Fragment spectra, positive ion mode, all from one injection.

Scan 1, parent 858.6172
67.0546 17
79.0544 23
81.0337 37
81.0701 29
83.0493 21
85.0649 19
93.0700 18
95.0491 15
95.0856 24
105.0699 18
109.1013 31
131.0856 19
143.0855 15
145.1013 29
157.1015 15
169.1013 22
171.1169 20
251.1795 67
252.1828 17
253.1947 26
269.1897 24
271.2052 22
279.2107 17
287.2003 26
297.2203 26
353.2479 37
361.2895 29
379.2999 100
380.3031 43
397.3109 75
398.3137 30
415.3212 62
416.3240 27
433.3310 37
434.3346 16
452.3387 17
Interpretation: By mass alone: 171.1169 C13H15+, 169.1013 C13H13+, 157.1015 C12H13+, 145.1013 C11H13+, 143.0855 C11H11+, 131.0856 C10H11+, 109.1013 C8H13+, 105.0699 C8H9+, 95.0856 C7H11+, 95.0491 C6H7O+, 93.0700 C7H9+, 85.0649 C5H9O+, 83.0493 C5H7O+, 81.0701 C6H9+, 81.0337 C5H5O+, 79.0544 C6H7+, 67.0546 C5H7+. Retention time: 278 s.

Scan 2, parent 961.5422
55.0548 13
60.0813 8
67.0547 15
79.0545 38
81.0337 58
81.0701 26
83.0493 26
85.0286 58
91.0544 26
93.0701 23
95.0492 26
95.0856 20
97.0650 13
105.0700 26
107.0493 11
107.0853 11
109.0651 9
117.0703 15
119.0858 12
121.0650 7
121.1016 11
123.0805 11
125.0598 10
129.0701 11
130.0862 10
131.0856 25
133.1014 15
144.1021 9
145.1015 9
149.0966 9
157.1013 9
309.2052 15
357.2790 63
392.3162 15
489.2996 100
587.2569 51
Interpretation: By mass alone: 157.1013 C12H13+, 149.0966 C10H13O+, 145.1015 C11H13+, 144.1021 C7H14NO2+, 131.0856 C10H11+, 129.0701 C10H9+, 125.0598 C7H9O2+, 123.0805 C8H11O+, 121.1016 C9H13+, 121.0650 C8H9O+, 119.0858 C9H11+, 117.0703 C9H9+, 109.0651 C7H9O+, 107.0853 C8H11+, 107.0493 C7H7O+, 105.0700 C8H9+, 97.0650 C6H9O+, 95.0856 C7H11+, 95.0492 C6H7O+, 93.0701 C7H9+, 91.0544 C7H7+, 85.0286 C4H5O2+, 83.0493 C5H7O+, 81.0701 C6H9+, 81.0337 C5H5O+, 79.0545 C6H7+, 67.0547 C5H7+, 60.0813 C3H10N+, 55.0548 C4H7+. Commonly read as 91.0544 (benzyl or tropylium), 85.0286 (the acylcarnitine marker), though other structures fit. Retention time: 285 s.

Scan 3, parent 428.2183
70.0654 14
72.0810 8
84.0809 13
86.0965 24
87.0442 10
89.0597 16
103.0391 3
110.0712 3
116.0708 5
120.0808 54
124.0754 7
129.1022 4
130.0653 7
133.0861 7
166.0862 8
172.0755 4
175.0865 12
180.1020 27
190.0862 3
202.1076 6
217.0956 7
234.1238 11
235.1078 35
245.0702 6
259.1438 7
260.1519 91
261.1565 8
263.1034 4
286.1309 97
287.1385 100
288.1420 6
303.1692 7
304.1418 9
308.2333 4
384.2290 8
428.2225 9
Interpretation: Best ion formula, uncertain: C23H30N3O5+. (p = 0.80). Retention time: 193 s.
Peaks:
  70.0654 = C4H8N+
  72.0810 = C4H10N+
  84.0809 = C5H10N+
  86.0965 = C5H12N+
  87.0442 = C4H7O2+
  116.0708 = C5H10NO2+
  120.0808 = C8H10N+
  124.0754 = C7H10NO+
  130.0653 = C9H8N+
  166.0862 = C9H12NO2+
  172.0755 = C11H10NO+
  175.0865 = C10H11N2O+
  180.1020 = C10H14NO2+
  202.1076 = C9H16NO4+
  234.1238 = C12H16N3O2+
  235.1078 = C12H15N2O3+
  259.1438 = C15H19N2O2+
  260.1519 = C15H20N2O2+•
  263.1034 = C13H15N2O4+
  286.1309 = C16H18N2O3+•
  287.1385 = C16H19N2O3+
  303.1692 = C17H23N2O3+
  384.2290 = C22H30N3O3+
  428.2225 = C23H30N3O5+ (precursor)

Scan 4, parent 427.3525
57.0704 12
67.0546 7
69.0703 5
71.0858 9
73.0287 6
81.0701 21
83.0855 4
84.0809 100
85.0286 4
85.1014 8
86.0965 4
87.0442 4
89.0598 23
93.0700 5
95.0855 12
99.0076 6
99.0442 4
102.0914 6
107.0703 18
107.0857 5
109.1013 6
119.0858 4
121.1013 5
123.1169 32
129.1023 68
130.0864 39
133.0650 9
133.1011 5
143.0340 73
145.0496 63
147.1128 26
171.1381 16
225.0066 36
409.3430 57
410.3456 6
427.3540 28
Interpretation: Likely formula C24H46N2O4 ([M+H]+, ion C24H47N2O4+). (p = 0.96). Retention time: 316 s.
Peaks:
  57.0704 = C4H9+
  67.0546 = C5H7+
  69.0703 = C5H9+
  71.0858 = C5H11+
  73.0287 = C3H5O2+
  81.0701 = C6H9+
  84.0809 = C5H10N+
  85.0286 = C4H5O2+
  85.1014 = C6H13+
  87.0442 = C4H7O2+
  93.0700 = C7H9+
  95.0855 = C7H11+
  99.0076 = C4H3O3+
  102.0914 = C5H12NO+
  107.0703 = C4H11O3+
  107.0857 = C8H11+
  109.1013 = C8H13+
  121.1013 = C9H13+
  123.1169 = C9H15+
  129.1023 = C6H13N2O+
  130.0864 = C6H12NO2+
  133.0650 = C9H9O+
  143.0340 = C6H7O4+
  145.0496 = C6H9O4+
  147.1128 = C6H15N2O2+
  171.1381 = C10H19O2+
  409.3430 = C24H45N2O3+
  427.3540 = C24H47N2O4+ (precursor)

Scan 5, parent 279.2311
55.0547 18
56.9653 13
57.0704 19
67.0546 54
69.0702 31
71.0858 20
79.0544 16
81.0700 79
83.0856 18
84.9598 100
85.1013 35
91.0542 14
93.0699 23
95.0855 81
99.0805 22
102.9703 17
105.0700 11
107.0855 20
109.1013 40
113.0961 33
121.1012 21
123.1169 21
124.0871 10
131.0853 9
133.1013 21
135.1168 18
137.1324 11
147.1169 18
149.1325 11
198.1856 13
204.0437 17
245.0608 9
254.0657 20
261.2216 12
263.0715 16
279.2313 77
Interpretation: The ion is C18H31O2+. Likely class: Fatty Acyls. (p = 1.00). Retention time: 333 s.
Peaks:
  55.0547 = C4H7+
  57.0704 = C4H9+
  67.0546 = C5H7+
  69.0702 = C5H9+
  71.0858 = C5H11+
  79.0544 = C6H7+
  81.0700 = C6H9+
  83.0856 = C6H11+
  85.1013 = C6H13+
  91.0542 = C7H7+
  93.0699 = C7H9+
  95.0855 = C7H11+
  99.0805 = C6H11O+
  105.0700 = C8H9+
  107.0855 = C8H11+
  109.1013 = C8H13+
  113.0961 = C7H13O+
  121.1012 = C9H13+
  123.1169 = C9H15+
  131.0853 = C10H11+
  135.1168 = C10H15+
  137.1324 = C10H17+
  147.1169 = C11H15+
  149.1325 = C11H17+
  261.2216 = C18H29O+
  279.2313 = C18H31O2+ (precursor)

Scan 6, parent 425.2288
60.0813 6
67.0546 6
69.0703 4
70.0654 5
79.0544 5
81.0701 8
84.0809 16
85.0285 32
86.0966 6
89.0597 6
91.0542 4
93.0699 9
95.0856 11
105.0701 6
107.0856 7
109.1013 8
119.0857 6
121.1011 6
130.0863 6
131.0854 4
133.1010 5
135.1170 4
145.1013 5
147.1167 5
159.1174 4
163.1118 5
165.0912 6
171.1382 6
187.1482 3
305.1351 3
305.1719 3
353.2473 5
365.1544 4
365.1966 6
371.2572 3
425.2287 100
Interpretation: Candidate ion formulas, none certain: C21H33N2O7+ (score 0.28, explains 100%). By mass alone: 171.1382 C10H19O2+, 163.1118 C11H15O+, 159.1174 C12H15+, 147.1167 C11H15+, 145.1013 C11H13+, 135.1170 C10H15+, 131.0854 C10H11+, 130.0863 C6H12NO2+, 121.1011 C9H13+, 119.0857 C9H11+, 109.1013 C8H13+, 107.0856 C8H11+, 105.0701 C8H9+, 95.0856 C7H11+, 93.0699 C7H9+, 91.0542 C7H7+, 89.0597 C4H9O2+, 86.0966 C5H12N+, 85.0285 C4H5O2+, 84.0809 C5H10N+, 81.0701 C6H9+, 79.0544 C6H7+, 70.0654 C4H8N+, 69.0703 C5H9+, 67.0546 C5H7+, 60.0813 C3H10N+. Commonly read as 89.0597 (polyethylene glycol unit), 86.0966 (leucine or isoleucine immonium), 85.0285 (the acylcarnitine marker), though other structures fit. Retention time: 270 s.

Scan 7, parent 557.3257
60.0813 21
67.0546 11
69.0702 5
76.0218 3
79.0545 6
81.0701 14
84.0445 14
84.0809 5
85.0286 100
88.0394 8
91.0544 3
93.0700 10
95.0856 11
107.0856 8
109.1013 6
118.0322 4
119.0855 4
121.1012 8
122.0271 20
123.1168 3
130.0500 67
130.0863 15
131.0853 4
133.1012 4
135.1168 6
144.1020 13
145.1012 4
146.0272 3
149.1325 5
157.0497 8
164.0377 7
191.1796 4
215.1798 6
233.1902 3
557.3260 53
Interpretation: Candidate ion formulas, none certain: C28H49N2O7S+ (score 0.23, explains 100%). By mass alone: 144.1020 C7H14NO2+, 135.1168 C10H15+, 130.0863 C6H12NO2+, 130.0500 C5H8NO3+, 121.1012 C9H13+, 109.1013 C8H13+, 107.0856 C8H11+, 95.0856 C7H11+, 93.0700 C7H9+, 88.0394 C3H6NO2+, 85.0286 C4H5O2+, 84.0445 C4H6NO+, 81.0701 C6H9+, 79.0545 C6H7+, 67.0546 C5H7+, 60.0813 C3H10N+. Commonly read as 85.0286 (the acylcarnitine marker), though other structures fit. Retention time: 310 s.

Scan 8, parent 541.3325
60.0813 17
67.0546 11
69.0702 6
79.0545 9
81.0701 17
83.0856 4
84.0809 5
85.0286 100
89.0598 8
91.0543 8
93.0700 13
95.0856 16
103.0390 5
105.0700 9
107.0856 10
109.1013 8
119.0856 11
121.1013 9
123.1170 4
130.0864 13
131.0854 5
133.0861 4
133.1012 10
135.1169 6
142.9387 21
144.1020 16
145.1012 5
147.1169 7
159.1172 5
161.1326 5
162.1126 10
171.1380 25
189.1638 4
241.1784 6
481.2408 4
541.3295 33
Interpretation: Candidate ion formulas, none certain: C24H49N2O11+ (score 0.37, explains 94%). By mass alone: 171.1380 C10H19O2+, 162.1126 C7H16NO3+, 147.1169 C11H15+, 145.1012 C11H13+, 144.1020 C7H14NO2+, 135.1169 C10H15+, 130.0864 C6H12NO2+, 121.1013 C9H13+, 119.0856 C9H11+, 109.1013 C8H13+, 107.0856 C8H11+, 105.0700 C8H9+, 95.0856 C7H11+, 93.0700 C7H9+, 91.0543 C7H7+, 89.0598 C4H9O2+, 85.0286 C4H5O2+, 84.0809 C5H10N+, 81.0701 C6H9+, 79.0545 C6H7+, 69.0702 C5H9+, 67.0546 C5H7+, 60.0813 C3H10N+. Commonly read as 85.0286 (the acylcarnitine marker), though other structures fit. Retention time: 312 s.

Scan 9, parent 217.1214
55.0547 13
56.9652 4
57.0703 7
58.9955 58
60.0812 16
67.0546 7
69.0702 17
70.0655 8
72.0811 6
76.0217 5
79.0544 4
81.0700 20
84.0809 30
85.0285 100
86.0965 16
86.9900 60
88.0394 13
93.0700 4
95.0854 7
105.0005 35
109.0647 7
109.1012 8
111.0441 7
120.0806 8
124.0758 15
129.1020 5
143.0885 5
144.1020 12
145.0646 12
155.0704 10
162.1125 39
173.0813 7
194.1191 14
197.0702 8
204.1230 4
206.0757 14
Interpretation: By mass alone: 111.0441 C6H7O2+, 109.1012 C8H13+, 95.0854 C7H11+, 86.0965 C5H12N+, 85.0285 C4H5O2+, 84.0809 C5H10N+, 81.0700 C6H9+, 72.0811 C4H10N+, 70.0655 C4H8N+, 69.0702 C5H9+, 67.0546 C5H7+, 60.0812 C3H10N+, 57.0703 C4H9+, 55.0547 C4H7+. Commonly read as 86.0965 (leucine or isoleucine immonium), 85.0285 (the acylcarnitine marker), 84.0809 (lysine or pipecolate immonium), though other structures fit. Retention time: 188 s.

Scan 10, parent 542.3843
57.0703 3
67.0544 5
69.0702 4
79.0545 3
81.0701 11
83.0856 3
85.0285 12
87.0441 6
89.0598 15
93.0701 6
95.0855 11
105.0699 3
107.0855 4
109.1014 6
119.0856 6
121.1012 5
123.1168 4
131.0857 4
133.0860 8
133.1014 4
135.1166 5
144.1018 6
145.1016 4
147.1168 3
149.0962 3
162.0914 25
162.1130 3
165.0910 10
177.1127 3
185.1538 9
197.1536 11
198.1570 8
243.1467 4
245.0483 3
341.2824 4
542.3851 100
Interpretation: Best ion formula, uncertain: C33H52NO5+. (p = 0.55). Retention time: 339 s.
Peaks:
  57.0703 = C4H9+
  67.0544 = C5H7+
  69.0702 = C5H9+
  79.0545 = C6H7+
  81.0701 = C6H9+
  83.0856 = C6H11+
  85.0285 = C4H5O2+
  87.0441 = C4H7O2+
  93.0701 = C7H9+
  95.0855 = C7H11+
  105.0699 = C8H9+
  107.0855 = C8H11+
  109.1014 = C8H13+
  119.0856 = C9H11+
  121.1012 = C9H13+
  123.1168 = C9H15+
  131.0857 = C10H11+
  135.1166 = C10H15+
  144.1018 = C7H14NO2+
  145.1016 = C11H13+
  147.1168 = C11H15+
  149.0962 = C10H13O+
  162.0914 = C10H12NO+
  162.1130 = C7H16NO3+
  165.0910 = C10H13O2+
  185.1538 = C11H21O2+
  197.1536 = C12H21O2+
  341.2824 = C24H37O+
  542.3851 = C33H52NO5+ (precursor)

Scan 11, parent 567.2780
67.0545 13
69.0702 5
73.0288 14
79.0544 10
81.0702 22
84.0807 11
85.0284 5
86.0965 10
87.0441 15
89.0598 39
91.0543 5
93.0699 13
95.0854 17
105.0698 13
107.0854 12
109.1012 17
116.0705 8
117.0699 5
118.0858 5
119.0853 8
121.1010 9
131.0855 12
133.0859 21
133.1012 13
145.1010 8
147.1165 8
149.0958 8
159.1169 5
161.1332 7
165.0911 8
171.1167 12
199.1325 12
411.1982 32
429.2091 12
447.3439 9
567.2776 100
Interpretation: By mass alone: 171.1167 C13H15+, 161.1332 C12H17+, 159.1169 C12H15+, 147.1165 C11H15+, 145.1010 C11H13+, 131.0855 C10H11+, 121.1010 C9H13+, 119.0853 C9H11+, 118.0858 C5H12NO2+, 117.0699 C9H9+, 116.0705 C5H10NO2+, 109.1012 C8H13+, 107.0854 C8H11+, 105.0698 C8H9+, 95.0854 C7H11+, 93.0699 C7H9+, 91.0543 C7H7+, 89.0598 C4H9O2+, 87.0441 C4H7O2+, 86.0965 C5H12N+, 85.0284 C4H5O2+, 84.0807 C5H10N+, 81.0702 C6H9+, 79.0544 C6H7+, 73.0288 C3H5O2+, 69.0702 C5H9+, 67.0545 C5H7+. Commonly read as 89.0598 (polyethylene glycol unit), 86.0965 (leucine or isoleucine immonium), 84.0807 (lysine or pipecolate immonium), though other structures fit. Retention time: 279 s.

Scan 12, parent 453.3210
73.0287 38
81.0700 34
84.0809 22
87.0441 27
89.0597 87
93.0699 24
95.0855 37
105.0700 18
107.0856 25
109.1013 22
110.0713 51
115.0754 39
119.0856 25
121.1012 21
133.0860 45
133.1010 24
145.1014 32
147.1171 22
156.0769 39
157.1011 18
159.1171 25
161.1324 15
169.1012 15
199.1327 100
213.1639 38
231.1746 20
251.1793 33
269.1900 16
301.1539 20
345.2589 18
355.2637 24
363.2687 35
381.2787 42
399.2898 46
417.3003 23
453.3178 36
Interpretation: Precursor loses 2 H2O to 417.3003, 3 H2O to 399.2898. By mass alone: 169.1012 C13H13+, 161.1324 C12H17+, 159.1171 C12H15+, 157.1011 C12H13+, 147.1171 C11H15+, 145.1014 C11H13+, 121.1012 C9H13+, 119.0856 C9H11+, 115.0754 C6H11O2+, 110.0713 C5H8N3+, 109.1013 C8H13+, 107.0856 C8H11+, 105.0700 C8H9+, 95.0855 C7H11+, 93.0699 C7H9+, 89.0597 C4H9O2+, 87.0441 C4H7O2+, 84.0809 C5H10N+, 81.0700 C6H9+, 73.0287 C3H5O2+. Commonly read as 110.0713 (histidine immonium), 89.0597 (polyethylene glycol unit), 84.0809 (lysine or pipecolate immonium), though other structures fit. Retention time: 248 s.

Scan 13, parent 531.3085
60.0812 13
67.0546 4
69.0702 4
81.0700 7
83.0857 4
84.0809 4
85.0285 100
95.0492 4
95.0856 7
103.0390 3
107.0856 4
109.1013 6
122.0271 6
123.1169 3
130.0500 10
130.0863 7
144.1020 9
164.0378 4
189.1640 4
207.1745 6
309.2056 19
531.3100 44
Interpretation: Candidate ion formulas, none certain: C26H47N2O7S+ (score 0.25, explains 100%). By mass alone: 144.1020 C7H14NO2+, 130.0863 C6H12NO2+, 130.0500 C5H8NO3+, 109.1013 C8H13+, 95.0856 C7H11+, 85.0285 C4H5O2+, 81.0700 C6H9+, 60.0812 C3H10N+. Commonly read as 85.0285 (the acylcarnitine marker), though other structures fit. Retention time: 313 s.

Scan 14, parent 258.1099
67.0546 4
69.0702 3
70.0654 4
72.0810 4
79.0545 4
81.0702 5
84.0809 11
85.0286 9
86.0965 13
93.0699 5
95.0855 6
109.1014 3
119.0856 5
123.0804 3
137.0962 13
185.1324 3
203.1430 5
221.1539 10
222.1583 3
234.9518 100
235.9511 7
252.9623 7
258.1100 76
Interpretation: By mass alone: 137.0962 C9H13O+, 95.0855 C7H11+, 93.0699 C7H9+, 86.0965 C5H12N+, 85.0286 C4H5O2+, 84.0809 C5H10N+, 81.0702 C6H9+. Retention time: 231 s.

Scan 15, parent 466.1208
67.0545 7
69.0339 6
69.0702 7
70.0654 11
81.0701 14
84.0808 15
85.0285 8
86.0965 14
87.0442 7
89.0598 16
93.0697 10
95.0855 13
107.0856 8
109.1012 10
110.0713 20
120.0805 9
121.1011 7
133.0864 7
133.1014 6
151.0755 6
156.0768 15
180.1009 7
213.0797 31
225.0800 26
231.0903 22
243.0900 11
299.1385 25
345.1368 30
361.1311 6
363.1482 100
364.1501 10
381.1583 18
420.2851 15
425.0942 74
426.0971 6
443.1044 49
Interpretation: By mass alone: 121.1011 C9H13+, 120.0805 C8H10N+, 110.0713 C5H8N3+, 109.1012 C8H13+, 107.0856 C8H11+, 95.0855 C7H11+, 93.0697 C7H9+, 89.0598 C4H9O2+, 87.0442 C4H7O2+, 86.0965 C5H12N+, 85.0285 C4H5O2+, 84.0808 C5H10N+, 81.0701 C6H9+, 70.0654 C4H8N+, 69.0702 C5H9+, 69.0339 C4H5O+, 67.0545 C5H7+. Commonly read as 110.0713 (histidine immonium), 89.0598 (polyethylene glycol unit), though other structures fit. Retention time: 255 s.

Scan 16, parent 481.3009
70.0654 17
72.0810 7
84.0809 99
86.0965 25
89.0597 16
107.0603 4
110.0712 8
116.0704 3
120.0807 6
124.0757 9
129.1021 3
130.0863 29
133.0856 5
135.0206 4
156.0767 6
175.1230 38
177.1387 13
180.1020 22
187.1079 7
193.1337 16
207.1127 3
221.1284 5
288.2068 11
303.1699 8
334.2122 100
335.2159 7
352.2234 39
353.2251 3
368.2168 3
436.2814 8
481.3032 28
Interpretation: Candidate ion formulas, none certain: C24H41N4O6+ (score 0.10, explains 100%). By mass alone: 156.0767 C6H10N3O2+, 130.0863 C6H12NO2+, 124.0757 C7H10NO+, 120.0807 C8H10N+, 110.0712 C5H8N3+, 89.0597 C4H9O2+, 86.0965 C5H12N+, 84.0809 C5H10N+, 72.0810 C4H10N+, 70.0654 C4H8N+. Commonly read as 89.0597 (polyethylene glycol unit), 86.0965 (leucine or isoleucine immonium), 84.0809 (lysine or pipecolate immonium), though other structures fit. Retention time: 188 s.

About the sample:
Organism or sample type: Homo sapiens
Mass spectrometer: Q Exactive
Study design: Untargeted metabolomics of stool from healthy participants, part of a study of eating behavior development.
Sample: clinical group: healthy; method: C18 RP-UHPLC, Q Exactive, positive mode; material: stool; extract: ethanol-water (9:1)
Data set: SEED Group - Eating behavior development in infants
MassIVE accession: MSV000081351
